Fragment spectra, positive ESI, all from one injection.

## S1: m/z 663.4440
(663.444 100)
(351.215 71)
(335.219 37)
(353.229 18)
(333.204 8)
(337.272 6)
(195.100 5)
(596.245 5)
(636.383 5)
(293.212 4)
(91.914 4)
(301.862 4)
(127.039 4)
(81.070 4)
Low-mass fragments fit 127.039 C6H7O3+, 81.070 C6H9+. Retention time: 6.2 min.

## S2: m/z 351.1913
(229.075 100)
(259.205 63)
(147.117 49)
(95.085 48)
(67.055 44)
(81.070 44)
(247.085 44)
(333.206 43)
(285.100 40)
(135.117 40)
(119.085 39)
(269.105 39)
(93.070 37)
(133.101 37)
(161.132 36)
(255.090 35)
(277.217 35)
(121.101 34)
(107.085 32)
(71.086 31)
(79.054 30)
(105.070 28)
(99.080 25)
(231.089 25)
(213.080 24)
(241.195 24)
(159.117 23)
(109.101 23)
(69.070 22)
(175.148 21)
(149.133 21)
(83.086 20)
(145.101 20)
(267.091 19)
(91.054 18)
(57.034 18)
Low-mass fragments fit 161.132 C12H17+, 159.117 C12H15+, 149.133 C11H17+, 147.117 C11H15+, 145.101 C11H13+, 135.117 C10H15+, 133.101 C10H13+, 121.101 C9H13+, 119.085 C9H11+, 109.101 C8H13+, 107.085 C8H11+, 105.070 C8H9+, 99.080 C6H11O+, 95.085 C7H11+, 93.070 C7H9+, 91.054 C7H7+, 83.086 C6H11+, 81.070 C6H9+, 79.054 C6H7+, 71.086 C5H11+, 69.070 C5H9+, 67.055 C5H7+, 57.034 C3H5O+. Retention time: 5.7 min.

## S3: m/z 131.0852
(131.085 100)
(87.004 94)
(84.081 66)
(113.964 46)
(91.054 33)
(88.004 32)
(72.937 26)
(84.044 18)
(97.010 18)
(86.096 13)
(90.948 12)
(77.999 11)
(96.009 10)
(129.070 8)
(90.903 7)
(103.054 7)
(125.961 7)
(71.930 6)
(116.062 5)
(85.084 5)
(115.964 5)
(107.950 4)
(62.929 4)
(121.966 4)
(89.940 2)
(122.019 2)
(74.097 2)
Low-mass fragments fit 129.070 C10H9+, 103.054 C8H7+, 91.054 C7H7+. Retention time: 6.1 min.

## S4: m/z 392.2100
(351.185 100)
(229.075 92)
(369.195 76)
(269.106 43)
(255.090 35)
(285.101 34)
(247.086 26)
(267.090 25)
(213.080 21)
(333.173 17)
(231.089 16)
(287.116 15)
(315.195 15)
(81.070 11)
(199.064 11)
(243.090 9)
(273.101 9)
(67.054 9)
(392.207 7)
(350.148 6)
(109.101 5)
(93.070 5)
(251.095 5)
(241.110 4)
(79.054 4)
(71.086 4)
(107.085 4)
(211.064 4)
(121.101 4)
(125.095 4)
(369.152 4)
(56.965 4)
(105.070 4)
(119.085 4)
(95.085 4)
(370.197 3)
Likely iron adduct ion: FeC18H37N2O2Na+. (p = 0.63). Retention time: 5.7 min.

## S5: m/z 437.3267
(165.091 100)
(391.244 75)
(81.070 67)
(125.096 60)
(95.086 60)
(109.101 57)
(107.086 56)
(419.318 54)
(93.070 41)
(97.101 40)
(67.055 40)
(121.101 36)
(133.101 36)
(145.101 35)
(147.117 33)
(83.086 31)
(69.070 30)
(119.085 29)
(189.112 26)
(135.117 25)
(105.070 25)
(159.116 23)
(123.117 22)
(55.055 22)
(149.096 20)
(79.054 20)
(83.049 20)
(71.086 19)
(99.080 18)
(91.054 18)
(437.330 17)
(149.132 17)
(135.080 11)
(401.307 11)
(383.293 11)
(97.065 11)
Precursor loses 2 H2O to 401.307. Low-mass fragments fit 165.091 C10H13O2+, 159.116 C12H15+, 149.132 C11H17+, 147.117 C11H15+, 145.101 C11H13+, 135.117 C10H15+, 135.080 C9H11O+, 133.101 C10H13+, 125.096 C8H13O+, 123.117 C9H15+, 121.101 C9H13+, 119.085 C9H11+, 109.101 C8H13+, 107.086 C8H11+, 105.070 C8H9+, 99.080 C6H11O+, 97.101 C7H13+, 97.065 C6H9O+, 95.086 C7H11+, 93.070 C7H9+, 91.054 C7H7+, 83.086 C6H11+, 83.049 C5H7O+, 81.070 C6H9+, 79.054 C6H7+, 71.086 C5H11+, 69.070 C5H9+, 67.055 C5H7+, 55.055 C4H7+. Retention time: 6.0 min.

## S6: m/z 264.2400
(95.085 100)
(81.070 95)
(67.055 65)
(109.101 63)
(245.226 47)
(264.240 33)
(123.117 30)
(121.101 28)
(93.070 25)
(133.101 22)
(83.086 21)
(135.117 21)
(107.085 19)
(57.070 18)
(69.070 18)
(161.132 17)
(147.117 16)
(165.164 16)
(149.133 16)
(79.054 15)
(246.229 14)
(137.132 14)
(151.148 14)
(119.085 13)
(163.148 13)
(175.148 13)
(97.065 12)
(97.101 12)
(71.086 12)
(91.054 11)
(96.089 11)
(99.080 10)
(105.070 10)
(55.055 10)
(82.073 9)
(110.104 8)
Ion C18H31O+, likely [M+H-H2O]+ of C18H32O2; structure open. What was isolated is the M+1 isotope of that ion. (p = 0.87). Retention time: 5.9 min.

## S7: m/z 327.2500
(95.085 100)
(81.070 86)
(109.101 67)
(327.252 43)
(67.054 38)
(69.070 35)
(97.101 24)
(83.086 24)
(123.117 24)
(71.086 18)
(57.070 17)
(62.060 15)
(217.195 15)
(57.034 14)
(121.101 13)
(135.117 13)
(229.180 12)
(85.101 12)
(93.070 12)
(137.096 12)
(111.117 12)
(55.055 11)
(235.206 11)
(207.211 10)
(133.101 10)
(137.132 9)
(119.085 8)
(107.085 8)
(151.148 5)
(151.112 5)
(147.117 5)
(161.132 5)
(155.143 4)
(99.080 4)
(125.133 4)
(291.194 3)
Low-mass fragments fit 123.117 C9H15+, 121.101 C9H13+, 119.085 C9H11+, 111.117 C8H15+, 109.101 C8H13+, 107.085 C8H11+, 97.101 C7H13+, 95.085 C7H11+, 93.070 C7H9+, 85.101 C6H13+, 83.086 C6H11+, 81.070 C6H9+, 71.086 C5H11+, 69.070 C5H9+, 67.054 C5H7+, 62.060 C2H8NO+, 57.070 C4H9+, 57.034 C3H5O+, 55.055 C4H7+. Retention time: 6.2 min.

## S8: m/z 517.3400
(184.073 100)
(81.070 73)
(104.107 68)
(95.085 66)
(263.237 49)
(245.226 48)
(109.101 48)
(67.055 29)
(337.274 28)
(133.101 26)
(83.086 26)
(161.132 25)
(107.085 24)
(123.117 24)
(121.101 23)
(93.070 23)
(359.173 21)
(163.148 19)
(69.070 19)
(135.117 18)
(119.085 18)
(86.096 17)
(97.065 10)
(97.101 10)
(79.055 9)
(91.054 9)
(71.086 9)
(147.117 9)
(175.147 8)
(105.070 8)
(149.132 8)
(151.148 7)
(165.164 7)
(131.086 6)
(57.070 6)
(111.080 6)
Ion formula probably C26H50N2O6P+. (p = 0.50). Retention time: 6.0 min.
Peaks: m/z 57.070 C4H9+ | m/z 67.055 C5H7+ | m/z 69.070 C5H9+ | m/z 71.086 C5H11+ | m/z 79.055 C6H7+ | m/z 81.070 C6H9+ | m/z 83.086 C6H11+ | m/z 86.096 C5H12N+ | m/z 91.054 C7H7+ | m/z 93.070 C7H9+ | m/z 95.085 C7H11+ | m/z 97.065 C6H9O+ | m/z 97.101 C7H13+ | m/z 104.107 C5H14NO+ | m/z 105.070 C8H9+ | m/z 107.085 C8H11+ | m/z 109.101 C8H13+ | m/z 111.080 C7H11O+ | m/z 119.085 C9H11+ | m/z 121.101 C9H13+ | m/z 123.117 C9H15+ | m/z 131.086 C10H11+ | m/z 133.101 C10H13+ | m/z 135.117 C10H15+ | m/z 147.117 C11H15+ | m/z 149.132 C11H17+ | m/z 151.148 C11H19+ | m/z 161.132 C12H17+ | m/z 163.148 C12H19+ | m/z 165.164 C12H21+ | m/z 175.147 C13H19+ | m/z 184.073 C5H15NO4P+ | m/z 245.226 C18H29+ | m/z 263.237 C18H31O+ | m/z 337.274 C21H37O3+ | m/z 359.173 C16H28N2O5P+

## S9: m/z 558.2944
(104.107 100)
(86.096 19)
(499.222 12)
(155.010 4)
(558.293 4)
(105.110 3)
A weak lead: LPC 18:2, C26H50NO7P, [M+K]+. (p = 0.58). Retention time: 6.1 min.
Peaks: m/z 86.096 C5H12N+ | m/z 104.107 C5H14NO+ | m/z 499.222 C23H41KO7P+ | m/z 558.293 C26H50KNO7P+ precursor

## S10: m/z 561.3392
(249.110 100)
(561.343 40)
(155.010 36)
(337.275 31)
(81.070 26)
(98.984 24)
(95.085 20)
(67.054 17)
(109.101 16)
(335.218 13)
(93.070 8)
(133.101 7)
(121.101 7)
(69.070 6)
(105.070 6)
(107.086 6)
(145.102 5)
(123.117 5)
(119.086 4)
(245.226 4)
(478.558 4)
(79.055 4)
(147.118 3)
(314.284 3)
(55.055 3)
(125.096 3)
Ion formula probably C30H50NaO8+. (p = 0.53). Retention time: 5.9 min.
Peaks: m/z 67.054 C5H7+ | m/z 69.070 C5H9+ | m/z 81.070 C6H9+ | m/z 93.070 C7H9+ | m/z 95.085 C7H11+ | m/z 105.070 C8H9+ | m/z 107.086 C8H11+ | m/z 109.101 C8H13+ | m/z 119.086 C9H11+ | m/z 121.101 C9H13+ | m/z 123.117 C9H15+ | m/z 133.101 C10H13+ | m/z 249.110 C12H18NaO4+ | m/z 335.218 C18H32NaO4+ | m/z 337.275 C21H37O3+ | m/z 561.343 C30H50NaO8+ precursor

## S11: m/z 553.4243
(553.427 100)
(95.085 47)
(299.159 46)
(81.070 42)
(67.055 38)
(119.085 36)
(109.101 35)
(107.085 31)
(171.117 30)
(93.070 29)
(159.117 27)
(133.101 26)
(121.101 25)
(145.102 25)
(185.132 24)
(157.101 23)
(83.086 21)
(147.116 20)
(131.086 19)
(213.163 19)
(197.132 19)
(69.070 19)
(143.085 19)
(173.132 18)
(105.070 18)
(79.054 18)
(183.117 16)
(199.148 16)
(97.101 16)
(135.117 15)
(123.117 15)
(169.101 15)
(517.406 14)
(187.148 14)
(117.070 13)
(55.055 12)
Ion formula probably C36H57O4+. (p = 0.52). Retention time: 6.0 min.
Peaks: m/z 55.055 C4H7+ | m/z 67.055 C5H7+ | m/z 69.070 C5H9+ | m/z 79.054 C6H7+ | m/z 81.070 C6H9+ | m/z 83.086 C6H11+ | m/z 93.070 C7H9+ | m/z 95.085 C7H11+ | m/z 97.101 C7H13+ | m/z 105.070 C8H9+ | m/z 107.085 C8H11+ | m/z 109.101 C8H13+ | m/z 117.070 C9H9+ | m/z 119.085 C9H11+ | m/z 121.101 C9H13+ | m/z 123.117 C9H15+ | m/z 131.086 C10H11+ | m/z 133.101 C10H13+ | m/z 135.117 C10H15+ | m/z 143.085 C11H11+ | m/z 145.102 C11H13+ | m/z 147.116 C11H15+ | m/z 157.101 C12H13+ | m/z 159.117 C12H15+ | m/z 169.101 C13H13+ | m/z 171.117 C13H15+ | m/z 173.132 C13H17+ | m/z 183.117 C14H15+ | m/z 185.132 C14H17+ | m/z 187.148 C14H19+ | m/z 197.132 C15H17+ | m/z 199.148 C15H19+ | m/z 213.163 C16H21+ | m/z 553.427 C36H57O4+ precursor

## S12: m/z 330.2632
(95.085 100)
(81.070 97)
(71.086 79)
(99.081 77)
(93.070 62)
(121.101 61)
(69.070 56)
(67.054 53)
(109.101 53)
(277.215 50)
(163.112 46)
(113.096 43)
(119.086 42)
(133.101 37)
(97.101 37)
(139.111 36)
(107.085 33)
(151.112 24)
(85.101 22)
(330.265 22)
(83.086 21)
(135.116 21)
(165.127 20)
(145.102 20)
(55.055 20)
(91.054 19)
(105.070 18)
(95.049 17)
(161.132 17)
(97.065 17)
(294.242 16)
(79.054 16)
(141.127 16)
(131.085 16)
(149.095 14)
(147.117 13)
Tentatively CCCCCC1OC1CC1OC1CCCCCCCC(=O)O or a related isomer (C18H32O4, [M+NH4]+). (p = 0.52). Retention time: 5.9 min.
Ranked candidates for C18H32O4 [M+NH4]+: CCCCCC1OC1CC1OC1CCCCCCCC(=O)O (41%) | not listed (59%)
Peaks: m/z 55.055 C4H7+ | m/z 67.054 C5H7+ | m/z 69.070 C5H9+ | m/z 71.086 C5H11+ | m/z 79.054 C6H7+ | m/z 81.070 C6H9+ | m/z 83.086 C6H11+ | m/z 85.101 C6H13+ | m/z 91.054 C7H7+ | m/z 93.070 C7H9+ | m/z 95.049 C6H7O+ | m/z 95.085 C7H11+ | m/z 97.065 C6H9O+ | m/z 97.101 C7H13+ | m/z 99.081 C6H11O+ | m/z 105.070 C8H9+ | m/z 107.085 C8H11+ | m/z 109.101 C8H13+ | m/z 113.096 C7H13O+ | m/z 119.086 C9H11+ | m/z 121.101 C9H13+ | m/z 131.085 C10H11+ | m/z 133.101 C10H13+ | m/z 135.116 C10H15+ | m/z 139.111 C9H15O+ | m/z 141.127 C9H17O+ | m/z 145.102 C11H13+ | m/z 147.117 C11H15+ | m/z 149.095 C10H13O+ | m/z 151.112 C10H15O+ | m/z 161.132 C12H17+ | m/z 163.112 C11H15O+ | m/z 165.127 C11H17O+ | m/z 277.215 C18H29O2+ | m/z 294.242 C18H32NO2+ | m/z 330.265 C18H36NO4+ precursor

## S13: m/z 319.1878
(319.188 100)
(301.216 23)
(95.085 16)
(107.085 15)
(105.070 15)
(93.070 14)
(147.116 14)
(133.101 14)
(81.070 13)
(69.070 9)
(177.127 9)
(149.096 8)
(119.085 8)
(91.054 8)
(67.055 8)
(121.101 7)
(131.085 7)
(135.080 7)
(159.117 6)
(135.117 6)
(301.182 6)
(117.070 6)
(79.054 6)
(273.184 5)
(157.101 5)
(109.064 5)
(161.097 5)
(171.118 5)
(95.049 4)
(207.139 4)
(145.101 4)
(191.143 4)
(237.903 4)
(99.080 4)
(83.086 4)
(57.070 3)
Ion formula probably C17H28NaO4+. (p = 0.50). Retention time: 5.9 min.
Peaks: m/z 57.070 C4H9+ | m/z 67.055 C5H7+ | m/z 69.070 C5H9+ | m/z 79.054 C6H7+ | m/z 81.070 C6H9+ | m/z 83.086 C6H11+ | m/z 91.054 C7H7+ | m/z 93.070 C7H9+ | m/z 95.049 C6H7O+ | m/z 95.085 C7H11+ | m/z 99.080 C6H11O+ | m/z 105.070 C8H9+ | m/z 107.085 C8H11+ | m/z 109.064 C7H9O+ | m/z 117.070 C9H9+ | m/z 119.085 C9H11+ | m/z 121.101 C9H13+ | m/z 131.085 C10H11+ | m/z 133.101 C10H13+ | m/z 135.080 C9H11O+ | m/z 135.117 C10H15+ | m/z 145.101 C11H13+ | m/z 147.116 C11H15+ | m/z 149.096 C10H13O+ | m/z 157.101 C12H13+ | m/z 159.117 C12H15+ | m/z 161.097 C11H13O+ | m/z 177.127 C12H17O+ | m/z 191.143 C13H19O+ | m/z 319.188 C17H28NaO4+ precursor

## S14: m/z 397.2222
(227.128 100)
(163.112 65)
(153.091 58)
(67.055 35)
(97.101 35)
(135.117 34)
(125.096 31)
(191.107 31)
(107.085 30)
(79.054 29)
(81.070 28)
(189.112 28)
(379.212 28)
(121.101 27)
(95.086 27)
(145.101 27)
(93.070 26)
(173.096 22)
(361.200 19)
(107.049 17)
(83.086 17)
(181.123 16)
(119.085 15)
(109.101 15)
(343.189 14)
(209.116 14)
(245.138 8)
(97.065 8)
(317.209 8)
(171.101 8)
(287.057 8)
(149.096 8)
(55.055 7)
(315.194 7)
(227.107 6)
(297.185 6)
Ion formula probably C21H33O7+. This scan alone may not settle the call. (p = 0.73). Retention time: 5.8 min.
Peaks: m/z 55.055 C4H7+ | m/z 67.055 C5H7+ | m/z 79.054 C6H7+ | m/z 81.070 C6H9+ | m/z 83.086 C6H11+ | m/z 93.070 C7H9+ | m/z 95.086 C7H11+ | m/z 97.065 C6H9O+ | m/z 97.101 C7H13+ | m/z 107.049 C7H7O+ | m/z 107.085 C8H11+ | m/z 109.101 C8H13+ | m/z 119.085 C9H11+ | m/z 121.101 C9H13+ | m/z 125.096 C8H13O+ | m/z 135.117 C10H15+ | m/z 145.101 C11H13+ | m/z 149.096 C10H13O+ | m/z 153.091 C9H13O2+ | m/z 163.112 C11H15O+ | m/z 171.101 C9H15O3+ | m/z 173.096 C12H13O+ | m/z 181.123 C11H17O2+ | m/z 189.112 C9H17O4+ | m/z 191.107 C12H15O2+ | m/z 209.116 C12H17O3+ | m/z 227.128 C12H19O4+ | m/z 245.138 C12H21O5+ | m/z 297.185 C20H25O2+ | m/z 315.194 C20H27O3+ | m/z 343.189 C21H27O4+ | m/z 361.200 C21H29O5+ | m/z 379.212 C21H31O6+

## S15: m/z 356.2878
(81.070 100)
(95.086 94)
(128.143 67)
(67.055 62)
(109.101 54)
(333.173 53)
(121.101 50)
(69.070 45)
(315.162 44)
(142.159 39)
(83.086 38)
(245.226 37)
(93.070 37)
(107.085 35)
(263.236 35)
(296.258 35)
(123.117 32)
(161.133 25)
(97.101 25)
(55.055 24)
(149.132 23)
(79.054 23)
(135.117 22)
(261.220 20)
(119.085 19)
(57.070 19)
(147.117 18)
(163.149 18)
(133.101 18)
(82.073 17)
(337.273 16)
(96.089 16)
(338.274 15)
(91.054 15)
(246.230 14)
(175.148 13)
Low-mass fragments fit 149.132 C11H17+, 147.117 C11H15+, 142.159 C9H20N+, 135.117 C10H15+, 133.101 C10H13+, 128.143 C8H18N+, 123.117 C9H15+, 121.101 C9H13+, 119.085 C9H11+, 109.101 C8H13+, 107.085 C8H11+, 97.101 C7H13+, 95.086 C7H11+, 93.070 C7H9+, 91.054 C7H7+, 83.086 C6H11+, 81.070 C6H9+, 79.054 C6H7+, 69.070 C5H9+, 67.055 C5H7+, 57.070 C4H9+, 55.055 C4H7+. Retention time: 6.0 min.

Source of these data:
Source given for the study: C57BL/6N
Acquired on: Q Exactive
This injection: method: C18 reverse phase, positive mode, Q Exactive; time: necropsy; extract: methanol-water (1:1); material: control food; latitude and longitude as deposited: 42.06 N, 87.67 W
Dataset: ONR Primary - Stool
